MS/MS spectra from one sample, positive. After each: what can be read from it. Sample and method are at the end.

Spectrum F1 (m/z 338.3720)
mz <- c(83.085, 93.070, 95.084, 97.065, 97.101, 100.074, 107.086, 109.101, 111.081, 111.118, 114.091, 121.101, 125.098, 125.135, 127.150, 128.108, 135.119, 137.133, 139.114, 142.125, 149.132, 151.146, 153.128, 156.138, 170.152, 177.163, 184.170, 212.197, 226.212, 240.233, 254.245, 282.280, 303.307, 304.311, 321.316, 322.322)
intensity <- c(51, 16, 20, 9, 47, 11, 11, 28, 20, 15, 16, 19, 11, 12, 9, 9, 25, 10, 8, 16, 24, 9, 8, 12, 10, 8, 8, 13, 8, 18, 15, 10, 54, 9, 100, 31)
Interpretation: By mass alone: 137.133 C10H17+, 128.108 C7H14NO+, 121.101 C9H13+, 111.081 C7H11O+, 109.101 C8H13+, 107.086 C8H11+, 97.101 C7H13+, 97.065 C6H9O+, 93.070 C7H9+. No confident formula. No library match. It comes off at 8.4 min.

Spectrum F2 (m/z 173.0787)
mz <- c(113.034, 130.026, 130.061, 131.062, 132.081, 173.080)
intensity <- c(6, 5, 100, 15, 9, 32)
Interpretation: Tentative composition C11H10NO+. The selected precursor is its M+1 isotope peak. It comes off at 9.3 min.

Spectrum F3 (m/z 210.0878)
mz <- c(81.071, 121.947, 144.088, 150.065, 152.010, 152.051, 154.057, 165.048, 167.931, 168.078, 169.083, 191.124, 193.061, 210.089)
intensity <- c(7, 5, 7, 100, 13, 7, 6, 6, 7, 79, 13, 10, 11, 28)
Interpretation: Losses from the precursor: NH3 to 193.061, C2H2O to 168.078. No confident formula. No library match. It comes off at 9.4 min.

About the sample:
Species: Homo sapiens
Mass spectrometer: maXis impact HD
Preparation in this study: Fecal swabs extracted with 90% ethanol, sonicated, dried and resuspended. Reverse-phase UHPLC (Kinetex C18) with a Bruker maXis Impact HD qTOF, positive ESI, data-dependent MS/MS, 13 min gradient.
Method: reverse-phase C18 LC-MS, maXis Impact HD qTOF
Material: stool (fecal swab)
Extract: 90% ethanol-water
Dataset: American Gut Phase 1 - Metabolomics
Tags: human, stool, fecal, metabolome
Accession: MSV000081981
